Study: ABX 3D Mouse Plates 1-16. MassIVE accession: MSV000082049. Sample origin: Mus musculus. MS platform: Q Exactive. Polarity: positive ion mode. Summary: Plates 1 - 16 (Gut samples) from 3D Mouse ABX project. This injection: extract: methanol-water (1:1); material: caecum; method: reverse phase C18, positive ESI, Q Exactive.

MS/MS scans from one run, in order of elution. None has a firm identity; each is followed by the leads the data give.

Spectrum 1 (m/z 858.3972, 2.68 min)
56.050: 870 <C3H6N+>
70.066: 667 <C4H8N+>
72.081: 1487 <C4H10N+>
104.053: 1017 <C4H10NS+>
110.072: 10000 <C5H8N3+>
155.093: 4109 <C6H11N4O+>
186.088: 424 <C7H12N3O3+>
221.103: 706
249.099: 1998
266.126: 2700
285.157: 1119
288.109: 658
305.137: 874
422.217: 929
ID: Best ion formula, uncertain: C35H60N11O10S2+.

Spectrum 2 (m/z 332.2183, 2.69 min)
60.045: 766 <C2H6NO+>
70.066: 690 <C4H8N+>
84.081: 423 <C5H10N+>
86.097: 6357 <C5H12N+>
87.056: 935 <C3H7N2O+>
120.081: 492 <C8H10N+>
128.107: 513 <C7H14NO+>
132.102: 639 <C6H14NO2+>
173.129: 10000 <C8H17N2O2+>
201.124: 2036 <C9H17N2O3+>
219.134: 684 <C9H19N2O4+>
ID: [M+H]+ of C15H29N3O5; a weak lead is Ser-Ile-Leu, CCC(C)C(NC(=O)C(N)CO)C(=O)NC(CC(C)C)C(=O)O or something close to it.
Possible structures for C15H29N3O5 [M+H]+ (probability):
- Ser-Ile-Ile, CCC(C)C(NC(=O)C(NC(=O)C(N)CO)C(C)CC)C(=O)O: 0.16
- Ser-Ile-Leu, CCC(C)C(NC(=O)C(N)CO)C(=O)NC(CC(C)C)C(=O)O: 0.10
- Ser-Leu-Leu, CC(C)CC(NC(=O)C(CC(C)C)NC(=O)C(N)CO)C(=O)O: 0.04
- Ser-Leu-Ile, CCC(C)C(NC(=O)C(CC(C)C)NC(=O)C(N)CO)C(=O)O: 0.04
- none of these: 0.66

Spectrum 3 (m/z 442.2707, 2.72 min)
70.066: 2622 <C4H8N+>
72.081: 6104 <C4H10N+>
84.045: 1213 <C4H6NO+>
84.081: 1582 <C5H10N+>
86.097: 3784 <C5H12N+>
107.049: 1610 <C7H7O+>
110.072: 910 <C5H8N3+>
120.081: 1163 <C8H10N+>
129.102: 1550 <C6H13N2O+>
149.060: 811 <C9H9O2+>
205.134: 1758 <C12H17N2O+>
206.118: 10000 <C12H16NO2+>
220.134: 964 <C13H18NO2+>
442.272: 5405 <C25H36N3O4+ (precursor)>
ID: C25H36N3O4+; most likely C25H35N3O4 as [M+H]+. No structure assigned.
Possible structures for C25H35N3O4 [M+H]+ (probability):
- NCCCCN(CCCNC(=O)CCc1ccc(O)cc1)C(=O)CCc1ccc(O)cc1 (in silico): 0.09
- O=C(CCc1ccc(O)cc1)NCCCCNCCCNC(=O)CCc1ccc(O)cc1 (in silico): 0.05
- none of these: 0.86

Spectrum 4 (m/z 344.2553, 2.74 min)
70.066: 1793 <C4H8N+>
72.081: 4248 <C4H10N+>
84.081: 643 <C5H10N+>
86.097: 10000 <C5H12N+>
110.072: 519 <C5H8N3+>
120.081: 598 <C8H10N+>
129.103: 758 <C6H13N2O+>
185.165: 5435 <C10H21N2O+>
199.181: 515 <C11H23N2O+>
213.160: 1655 <C11H21N2O2+>
245.187: 486 <C12H25N2O3+ (C5H9NO lost)>
ID: [M+H]+ of C17H33N3O4; a weak lead is Val-Leu-Ile, CCC(C)C(NC(=O)C(CC(C)C)NC(=O)C(N)C(C)C)C(=O)O or something close to it.
Possible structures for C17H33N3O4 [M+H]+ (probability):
- Val-Ile-Ile, CCC(C)C(NC(=O)C(NC(=O)C(N)C(C)C)C(C)CC)C(=O)O: 0.06
- Val-Ile-Leu, CCC(C)C(NC(=O)C(N)C(C)C)C(=O)NC(CC(C)C)C(=O)O: 0.04
- Val-Leu-Ile, CCC(C)C(NC(=O)C(CC(C)C)NC(=O)C(N)C(C)C)C(=O)O: 0.03
- none of these: 0.87

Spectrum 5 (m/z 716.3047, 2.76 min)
70.066: 8003 <C4H8N+>
72.081: 5464 <C4H10N+>
84.045: 1399 <C4H6NO+>
84.081: 2532 <C5H10N+>
86.097: 10000 <C5H12N+>
129.102: 1295 <C6H13N2O+>
136.076: 1202 <C8H10NO+>
215.139: 1161 <C10H19N2O3+>
351.165: 2998
376.197: 2900
405.175: 1159
422.201: 6846
553.241: 5269
716.306: 4258 <C31H47N7NaO9S+ (precursor)>
ID: C31H47N7NaO9S+; most likely C31H47N7O9S as [M+Na]+. No structure assigned. This ion alone may not settle the call.

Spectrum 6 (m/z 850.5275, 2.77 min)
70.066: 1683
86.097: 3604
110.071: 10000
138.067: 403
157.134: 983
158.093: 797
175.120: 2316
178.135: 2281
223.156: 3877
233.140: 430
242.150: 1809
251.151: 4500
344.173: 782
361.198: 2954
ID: Small ions: 157.134 C8H17N2O+, 110.071 C5H8N3+, 86.097 C5H12N+, 70.066 C4H8N+. Possible markers: 110.071 (histidine immonium), 86.097 (leucine or isoleucine immonium), 70.066 (proline immonium).

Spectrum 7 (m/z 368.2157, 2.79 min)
70.066: 1830 <C4H8N+>
72.081: 1886 <C4H10N+>
84.081: 1951 <C5H10N+>
86.097: 10000 <C5H12N+>
87.100: 951
110.072: 1522 <C5H8N3+>
120.081: 3750 <C8H10N+>
129.103: 1548 <C6H13N2O+>
130.086: 975 <C6H12NO2+>
142.048: 804 <C4H9NNaO3+>
147.113: 956 <C6H15N2O2+>
233.165: 822 <C14H21N2O+>
255.132: 3352 <C10H20N2NaO4+>
368.217: 5615 <C16H31N3NaO5+ (precursor)>
ID: C16H31N3NaO5+; most likely C16H31N3O5 as [M+Na]+. No structure assigned.

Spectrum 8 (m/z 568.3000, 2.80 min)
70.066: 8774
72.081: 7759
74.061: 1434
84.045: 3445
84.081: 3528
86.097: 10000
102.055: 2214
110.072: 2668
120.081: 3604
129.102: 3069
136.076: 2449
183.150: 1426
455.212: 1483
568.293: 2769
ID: Small ions: 136.076 C8H10NO+, 120.081 C8H10N+, 110.072 C5H8N3+, 102.055 C4H8NO2+, 86.097 C5H12N+, 84.081 C5H10N+, 84.045 C4H6NO+, 74.061 C3H8NO+, 72.081 C4H10N+, 70.066 C4H8N+. Possible markers: 136.076 (tyrosine immonium), 120.081 (phenylalanine immonium), 110.072 (histidine immonium).

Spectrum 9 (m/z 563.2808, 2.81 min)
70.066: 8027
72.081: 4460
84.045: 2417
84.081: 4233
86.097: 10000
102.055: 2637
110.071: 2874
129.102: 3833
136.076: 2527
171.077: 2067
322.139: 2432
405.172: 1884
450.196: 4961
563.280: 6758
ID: Formula candidates: C25H43N2O12+ (88% of fragment height). Small ions: 171.077 C7H11N2O3+, 136.076 C8H10NO+, 129.102 C6H13N2O+, 110.071 C5H8N3+, 102.055 C4H8NO2+, 86.097 C5H12N+, 84.081 C5H10N+, 84.045 C4H6NO+, 72.081 C4H10N+, 70.066 C4H8N+. Possible markers: 136.076 (tyrosine immonium), 110.071 (histidine immonium), 86.097 (leucine or isoleucine immonium).

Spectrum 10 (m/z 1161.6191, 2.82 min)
70.066: 8066 <C4H8N+>
74.060: 4646 <C3H8NO+>
86.097: 9688 <C5H12N+>
129.102: 4653 <C6H13N2O+>
147.113: 4902 <C6H15N2O2+>
167.082: 4602
173.092: 6846 <C7H13N2O3+>
197.129: 5190
215.140: 10000 <C10H19N2O3+>
225.124: 4226
243.134: 4456
268.130: 6343
308.160: 6523
326.172: 6636
ID: Best ion formula, uncertain: C50H89N12O17S+.

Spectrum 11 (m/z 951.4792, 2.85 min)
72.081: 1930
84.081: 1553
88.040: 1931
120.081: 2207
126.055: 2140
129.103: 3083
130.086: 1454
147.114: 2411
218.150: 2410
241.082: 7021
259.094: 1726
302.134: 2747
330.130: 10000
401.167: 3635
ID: Small ions: 130.086 C6H12NO2+, 129.103 C6H13N2O+, 126.055 C6H8NO2+, 120.081 C8H10N+, 88.040 C3H6NO2+, 84.081 C5H10N+, 72.081 C4H10N+. Possible markers: 120.081 (phenylalanine immonium), 84.081 (lysine or pipecolate immonium).

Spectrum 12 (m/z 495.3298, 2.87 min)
70.066: 1686 <C4H8N+>
72.081: 1909 <C4H10N+>
84.045: 601 <C4H6NO+>
84.081: 805 <C5H10N+>
86.097: 4617 <C5H12N+>
110.071: 10000 <C5H8N3+>
120.081: 783 <C8H10N+>
129.102: 753 <C6H13N2O+>
138.066: 1157 <C6H8N3O+>
178.134: 3257 <C10H16N3+>
223.156: 8643 <C11H19N4O+>
251.151: 5894 <C12H19N4O2+>
346.225: 1715 <C18H28N5O2+>
495.331: 651 <C24H43N6O5+ (precursor)>
ID: C24H43N6O5+; most likely C24H42N6O5 as [M+H]+. No structure assigned.

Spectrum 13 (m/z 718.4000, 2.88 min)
70.066: 4062 <C4H8N+>
72.081: 5630 <C4H10N+>
86.097: 10000 <C5H12N+>
120.081: 4050 <C8H10N+>
129.103: 2399 <C6H13N2O+>
143.118: 2505 <C7H15N2O+>
185.093: 4111 <C8H13N2O3+>
185.165: 2162 <C10H21N2O+>
203.102: 2412 <C8H15N2O4+>
213.159: 1581
242.114: 6934 <C10H16N3O4+>
260.125: 2637
345.215: 2498 <C15H29N4O5+>
373.209: 2239
ID: Best ion formula, uncertain: C31H56N7O12+.

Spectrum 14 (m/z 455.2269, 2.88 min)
70.066: 3198 <C4H8N+>
72.081: 2129 <C4H10N+>
84.045: 899 <C4H6NO+>
84.081: 1829 <C5H10N+>
86.097: 4517 <C5H12N+>
110.072: 1353 <C5H8N3+>
120.081: 1339 <C8H10N+>
129.103: 1295 <C6H13N2O+>
188.069: 1779 <C9H11NNaO2+>
200.140: 991 <C9H18N3O2+>
211.106: 1465 <C8H16N2NaO3+>
312.169: 1437 <C16H23N3NaO2+>
358.175: 4536 <C17H25N3NaO4+ (C5H7NO lost)>
455.227: 10000 <C22H32N4NaO5+ (precursor)>
ID: C22H32N4NaO5+; most likely C22H32N4O5 as [M+Na]+. No structure assigned.

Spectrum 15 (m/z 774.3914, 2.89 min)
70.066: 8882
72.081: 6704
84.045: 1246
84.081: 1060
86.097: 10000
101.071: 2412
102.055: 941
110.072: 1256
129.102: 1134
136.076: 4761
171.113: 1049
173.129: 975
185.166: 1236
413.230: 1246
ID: Small ions: 173.129 C8H17N2O2+, 136.076 C8H10NO+, 129.102 C6H13N2O+, 102.055 C4H8NO2+, 101.071 C4H9N2O+, 86.097 C5H12N+, 84.081 C5H10N+, 84.045 C4H6NO+, 72.081 C4H10N+, 70.066 C4H8N+. Possible markers: 136.076 (tyrosine immonium), 86.097 (leucine or isoleucine immonium), 70.066 (proline immonium).

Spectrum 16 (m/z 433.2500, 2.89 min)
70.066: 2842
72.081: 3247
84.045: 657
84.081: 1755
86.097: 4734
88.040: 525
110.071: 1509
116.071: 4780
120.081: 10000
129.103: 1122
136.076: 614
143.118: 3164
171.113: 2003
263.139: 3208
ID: Formula candidates: C27H33N2O3+ (90% of fragment height). Small ions: 171.113 C8H15N2O2+, 143.118 C7H15N2O+, 136.076 C8H10NO+, 129.103 C6H13N2O+, 120.081 C8H10N+, 116.071 C5H10NO2+, 110.071 C5H8N3+, 88.040 C3H6NO2+, 86.097 C5H12N+, 84.081 C5H10N+, 84.045 C4H6NO+, 72.081 C4H10N+, 70.066 C4H8N+. Possible markers: 120.081 (phenylalanine immonium), 110.071 (histidine immonium), 86.097 (leucine or isoleucine immonium).

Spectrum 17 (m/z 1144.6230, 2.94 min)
70.066: 1094 <C4H8N+>
72.081: 5938 <C4H10N+>
86.097: 4204 <C5H12N+>
129.102: 3801 <C6H13N2O+>
147.113: 1567 <C6H15N2O2+>
157.097: 1102 <C7H13N2O2+>
183.076: 2437 <C8H11N2O3+>
240.098: 10000 <C10H14N3O4+>
258.109: 6191
260.090: 1000 <C10H10N7O2+>
329.184: 1024 <C15H21N8O+>
357.179: 7017
416.288: 1185
428.213: 1499
ID: C54H86N11O16+; most likely C27H41N5O8 as [2M+NH4]+. No structure assigned. This ion alone may not settle the call.

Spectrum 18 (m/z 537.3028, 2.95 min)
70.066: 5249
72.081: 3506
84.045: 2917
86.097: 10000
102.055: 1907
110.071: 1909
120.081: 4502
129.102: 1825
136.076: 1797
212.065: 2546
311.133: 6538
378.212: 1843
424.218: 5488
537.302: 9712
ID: Formula candidates: C25H41N6O7+ (100% of fragment height). Small ions: 136.076 C8H10NO+, 120.081 C8H10N+, 110.071 C5H8N3+, 102.055 C4H8NO2+, 86.097 C5H12N+, 84.045 C4H6NO+, 72.081 C4H10N+, 70.066 C4H8N+. Possible markers: 136.076 (tyrosine immonium), 120.081 (phenylalanine immonium), 110.071 (histidine immonium).

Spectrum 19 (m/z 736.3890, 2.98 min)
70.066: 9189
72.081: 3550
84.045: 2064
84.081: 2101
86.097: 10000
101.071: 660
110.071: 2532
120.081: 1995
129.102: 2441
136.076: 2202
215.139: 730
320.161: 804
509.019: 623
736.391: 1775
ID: Small ions: 136.076 C8H10NO+, 129.102 C6H13N2O+, 120.081 C8H10N+, 110.071 C5H8N3+, 101.071 C4H9N2O+, 86.097 C5H12N+, 84.081 C5H10N+, 84.045 C4H6NO+, 72.081 C4H10N+, 70.066 C4H8N+. Possible markers: 136.076 (tyrosine immonium), 120.081 (phenylalanine immonium), 110.071 (histidine immonium).

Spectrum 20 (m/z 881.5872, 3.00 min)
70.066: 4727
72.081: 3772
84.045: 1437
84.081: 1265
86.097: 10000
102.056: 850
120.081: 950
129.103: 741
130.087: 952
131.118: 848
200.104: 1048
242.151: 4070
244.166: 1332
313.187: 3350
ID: Small ions: 131.118 C6H15N2O+, 130.087 C6H12NO2+, 129.103 C6H13N2O+, 120.081 C8H10N+, 102.056 C4H8NO2+, 86.097 C5H12N+, 84.081 C5H10N+, 84.045 C4H6NO+, 72.081 C4H10N+, 70.066 C4H8N+. Possible markers: 86.097 (leucine or isoleucine immonium), 70.066 (proline immonium).

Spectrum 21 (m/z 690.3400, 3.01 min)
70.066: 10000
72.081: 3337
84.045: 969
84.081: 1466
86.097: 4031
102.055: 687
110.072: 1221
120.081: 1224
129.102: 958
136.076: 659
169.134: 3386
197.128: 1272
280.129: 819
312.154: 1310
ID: Small ions: 169.134 C9H17N2O+, 136.076 C8H10NO+, 120.081 C8H10N+, 110.072 C5H8N3+, 102.055 C4H8NO2+, 86.097 C5H12N+, 84.081 C5H10N+, 84.045 C4H6NO+, 72.081 C4H10N+, 70.066 C4H8N+. Possible markers: 86.097 (leucine or isoleucine immonium), 70.066 (proline immonium).

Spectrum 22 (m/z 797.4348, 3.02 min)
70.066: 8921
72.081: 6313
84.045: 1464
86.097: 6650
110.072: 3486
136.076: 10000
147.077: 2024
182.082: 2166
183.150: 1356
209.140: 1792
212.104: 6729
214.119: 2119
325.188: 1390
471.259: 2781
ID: Small ions: 147.077 C5H11N2O3+, 136.076 C8H10NO+, 110.072 C5H8N3+, 86.097 C5H12N+, 84.045 C4H6NO+, 72.081 C4H10N+, 70.066 C4H8N+. Possible markers: 136.076 (tyrosine immonium), 110.072 (histidine immonium), 86.097 (leucine or isoleucine immonium).

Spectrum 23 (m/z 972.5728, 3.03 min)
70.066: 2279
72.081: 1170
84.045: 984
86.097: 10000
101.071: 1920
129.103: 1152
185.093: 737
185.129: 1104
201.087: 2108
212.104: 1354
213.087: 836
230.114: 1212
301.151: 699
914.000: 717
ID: Small ions: 129.103 C6H13N2O+, 101.071 C4H9N2O+, 86.097 C5H12N+, 84.045 C4H6NO+, 72.081 C4H10N+, 70.066 C4H8N+. Possible markers: 86.097 (leucine or isoleucine immonium), 70.066 (proline immonium).

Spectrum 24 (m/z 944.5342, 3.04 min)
70.066: 9922 <C4H8N+>
72.081: 966 <C4H10N+>
84.045: 1433 <C4H6NO+>
86.097: 10000 <C5H12N+>
101.071: 4622 <C4H9N2O+>
120.081: 1132 <C8H10N+>
129.103: 873 <C6H13N2O+>
136.076: 876 <C8H10NO+>
158.093: 1058 <C6H12N3O2+>
169.134: 4165 <C9H17N2O+>
175.119: 782 <C6H15N4O2+>
197.129: 1166 <C10H17N2O2+>
231.112: 894 <C13H15N2O2+>
242.150: 2522 <C11H20N3O3+>
ID: Best ion formula, uncertain: C43H70N13O11+.

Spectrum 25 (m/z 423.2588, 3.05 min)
70.066: 2273 <C4H8N+>
72.081: 2340 <C4H10N+>
84.045: 935 <C4H6NO+>
84.081: 1261 <C5H10N+>
86.097: 6787 <C5H12N+>
110.071: 1163 <C5H8N3+>
120.081: 1813 <C8H10N+>
129.102: 792 <C6H13N2O+>
197.090: 2002 <C7H14N2NaO3+>
211.106: 1589 <C8H16N2NaO3+>
264.169: 1172 <C12H23N3NaO2+>
310.174: 8140 <C13H25N3NaO4+>
311.177: 601
423.259: 10000 <C19H36N4NaO5+ (precursor)>
ID: Best ion formula, uncertain: C19H36N4NaO5+.

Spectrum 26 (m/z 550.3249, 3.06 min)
70.066: 3899 <C4H8N+>
72.081: 5527 <C4H10N+>
84.045: 1115 <C4H6NO+>
84.081: 1129 <C5H10N+>
86.097: 10000 <C5H12N+>
110.072: 3850 <C5H8N3+>
120.081: 1788 <C8H10N+>
145.098: 1688 <C6H13N2O2+>
166.062: 1403 <C7H8N3O2+>
166.086: 1055 <C9H12NO2+>
173.092: 1688 <C7H13N2O3+>
185.165: 2070 <C10H21N2O+>
230.078: 1527 <C8H12N3O5+>
235.120: 5830 <C11H15N4O2+>
ID: C27H44N5O7+; most likely C27H43N5O7 as [M+H]+. No structure assigned.

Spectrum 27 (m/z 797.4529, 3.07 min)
70.066: 10000 <C4H8N+>
72.081: 5903 <C4H10N+>
84.045: 709 <C4H6NO+>
84.081: 1775 <C5H10N+>
86.097: 6138 <C5H12N+>
110.071: 1619 <C5H8N3+>
120.081: 1589 <C8H10N+>
129.103: 1934 <C6H13N2O+>
136.076: 3772 <C8H10NO+>
147.076: 1727 <C5H11N2O3+>
212.103: 7393 <C9H14N3O3+>
214.119: 2018 <C9H16N3O3+>
325.188: 1693
471.258: 2971
ID: C35H61N10O11+; most likely C35H60N10O11 as [M+H]+. No structure assigned.

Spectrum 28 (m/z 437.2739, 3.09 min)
70.066: 3396 <C4H8N+>
72.081: 2939 <C4H10N+>
84.045: 1132 <C4H6NO+>
84.081: 1780 <C5H10N+>
86.097: 9087 <C5H12N+>
102.055: 729 <C4H8NO2+>
110.072: 1406 <C5H8N3+>
120.081: 1893 <C8H10N+>
129.102: 1052 <C6H13N2O+>
140.069: 977 <C5H11NNaO2+>
225.122: 4207 <C9H18N2NaO3+>
278.185: 874 <C13H25N3NaO2+>
324.190: 9648 <C14H27N3NaO4+>
437.274: 10000 <C20H38N4NaO5+ (precursor)>
ID: C20H38N4NaO5+; most likely C20H38N4O5 as [M+Na]+. No structure assigned.

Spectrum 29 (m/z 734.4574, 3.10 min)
70.066: 7227 <C4H8N+>
72.081: 2568 <C4H10N+>
84.045: 1247 <C4H6NO+>
84.081: 1572 <C5H10N+>
86.097: 6177 <C5H12N+>
110.071: 3699 <C5H8N3+>
120.081: 2527 <C8H10N+>
129.103: 1545 <C6H13N2O+>
136.076: 1885 <C8H10NO+>
166.061: 1761 <C7H8N3O2+>
207.124: 1506 <C10H15N4O+>
209.104: 1247 <C9H13N4O2+>
235.119: 10000 <C11H15N4O2+>
306.155: 1667
ID: C35H60N9O8+; most likely C35H59N9O8 as [M+H]+. No structure assigned. A better scan would help confirm this.
